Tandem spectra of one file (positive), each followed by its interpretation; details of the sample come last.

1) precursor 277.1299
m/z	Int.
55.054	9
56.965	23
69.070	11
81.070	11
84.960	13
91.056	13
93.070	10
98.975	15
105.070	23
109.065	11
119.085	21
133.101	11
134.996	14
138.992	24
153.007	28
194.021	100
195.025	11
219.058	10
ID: Likely calcium adduct ion: CaC11H25O5+. RT 6.9 min.

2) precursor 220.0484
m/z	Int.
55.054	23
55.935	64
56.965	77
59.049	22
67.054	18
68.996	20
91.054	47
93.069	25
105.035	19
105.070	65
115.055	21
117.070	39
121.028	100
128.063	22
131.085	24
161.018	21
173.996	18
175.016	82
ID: Likely calcium adduct ion: CaC7H13N2O2Na+. RT 8.2 min.

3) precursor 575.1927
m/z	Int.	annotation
69.070	32	C5H9+
70.073	3
209.045	13	C10H9O5+
210.048	3
230.018	7
231.026	33	C10H8NaO5+
232.030	4
255.034	6
286.000	3
299.089	100
300.092	22
317.099	21
318.103	3
335.046	17
458.015	8
459.019	4
476.026	10
477.030	5
ID: Best ion formula, uncertain: C30H32NaO10+. RT 9.1 min.

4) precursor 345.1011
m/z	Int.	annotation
124.052	6
151.039	8	C8H7O3+
167.034	5	C8H7O4+
231.065	11	C13H11O4+
259.060	31	C14H11O5+ loss of C4H6O2
260.064	5
271.061	5	C15H11O5+ loss of C3H6O2
287.055	70	C15H11O6+ loss of C3H6O
288.059	14
300.063	4
301.071	20	C16H13O6+ loss of C2H4O
302.079	14
314.042	5
315.050	51	C16H11O7+ loss of C2H6
316.055	13
329.066	62	C17H13O7+ loss of CH4
330.073	100
331.077	24
ID: [M+H]+ of C18H16O7; a weak lead is Pachypodol, COc1cc(O)c2c(=O)c(OC)c(-c3ccc(O)c(OC)c3)oc2c1 or something close to it. Likely class: Flavonoids. RT 9.6 min.

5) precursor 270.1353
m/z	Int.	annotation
55.054	55	C4H7+
56.965	63
79.054	17	C6H7+
81.070	30	C6H9+
83.049	16	C5H7O+
91.054	36	C7H7+
93.070	31	C7H9+
95.085	18	C7H11+
105.070	57	C8H9+
107.085	20	C8H11+
119.086	34	C9H11+
131.086	27	C10H11+
133.101	24	C10H13+
143.086	16	C11H11+
145.100	19	C11H13+
157.017	21
175.027	32
193.038	100
ID: Best ion formula, uncertain: C13H20NO5+. RT 9.9 min.

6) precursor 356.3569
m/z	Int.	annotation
55.054	80	C4H7+
57.070	100	C4H9+
69.070	75	C5H9+
71.085	20	C5H11+
81.070	42	C6H9+
83.086	65	C6H11+
86.061	19	C4H8NO+
93.069	28	C7H9+
95.086	44	C7H11+
97.065	21	C6H9O+
97.102	37	C7H13+
100.075	32	C5H10NO+
107.085	24	C8H11+
109.101	31	C8H13+
111.080	17	C7H11O+
114.091	23	C6H12NO+
121.101	15	C9H13+
135.116	29	C10H15+
ID: Likely formula C22H45NO2 ([M+H]+, ion C22H46NO2+). Likely class: Fatty Acyls. RT 12.5 min.

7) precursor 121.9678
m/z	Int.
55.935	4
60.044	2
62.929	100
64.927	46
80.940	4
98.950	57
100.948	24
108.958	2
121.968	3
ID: Likely inorganic or metal-containing ion. RT 12.7 min.

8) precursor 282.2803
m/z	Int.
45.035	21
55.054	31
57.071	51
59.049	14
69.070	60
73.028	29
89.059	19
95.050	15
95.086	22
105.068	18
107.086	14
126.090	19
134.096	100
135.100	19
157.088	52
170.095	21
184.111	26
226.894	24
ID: Best ion formula, uncertain: C18H36NO+. RT 12.8 min.

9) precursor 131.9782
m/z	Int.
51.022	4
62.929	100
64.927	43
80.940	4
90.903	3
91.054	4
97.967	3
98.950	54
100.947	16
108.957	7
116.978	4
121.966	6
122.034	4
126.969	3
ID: Likely inorganic or metal-containing ion. RT 13.0 min.

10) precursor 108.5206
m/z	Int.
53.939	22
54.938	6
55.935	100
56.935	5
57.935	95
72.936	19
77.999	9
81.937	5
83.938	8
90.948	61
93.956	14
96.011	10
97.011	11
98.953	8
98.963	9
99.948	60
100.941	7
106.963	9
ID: Likely inorganic or metal-containing ion. RT 14.2 min.

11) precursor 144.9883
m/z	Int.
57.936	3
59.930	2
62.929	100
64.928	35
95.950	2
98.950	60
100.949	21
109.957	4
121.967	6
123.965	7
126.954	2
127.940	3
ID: Likely inorganic or metal-containing ion. RT 14.2 min.

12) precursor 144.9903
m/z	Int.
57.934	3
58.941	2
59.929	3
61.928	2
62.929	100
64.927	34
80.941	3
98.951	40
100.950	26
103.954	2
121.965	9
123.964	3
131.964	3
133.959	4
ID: Likely inorganic or metal-containing ion. RT 14.6 min.

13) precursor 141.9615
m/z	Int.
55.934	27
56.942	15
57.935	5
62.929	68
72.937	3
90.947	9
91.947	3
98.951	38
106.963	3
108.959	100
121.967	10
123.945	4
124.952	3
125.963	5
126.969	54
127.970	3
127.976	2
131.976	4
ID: Likely inorganic or metal-containing ion. RT 14.9 min.

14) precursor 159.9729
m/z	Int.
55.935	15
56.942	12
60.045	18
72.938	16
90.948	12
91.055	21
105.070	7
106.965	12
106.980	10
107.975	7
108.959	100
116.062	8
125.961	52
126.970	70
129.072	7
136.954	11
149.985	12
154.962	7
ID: Likely inorganic or metal-containing ion. RT 15.0 min.

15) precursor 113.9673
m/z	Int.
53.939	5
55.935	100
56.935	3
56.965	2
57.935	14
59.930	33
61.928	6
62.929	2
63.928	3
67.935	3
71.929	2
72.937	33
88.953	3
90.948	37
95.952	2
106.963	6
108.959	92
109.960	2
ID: Likely inorganic or metal-containing ion. RT 16.0 min.

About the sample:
Organism or sample type: Psiadia dentata
Method: MS/MS collision energy 40 eV, positive mode
Material: leaves
Dataset: LC-MS/MS analysis of Psiadia dentata from Reunion Island
Tags: Psiadia, dentata, Reunion
Repository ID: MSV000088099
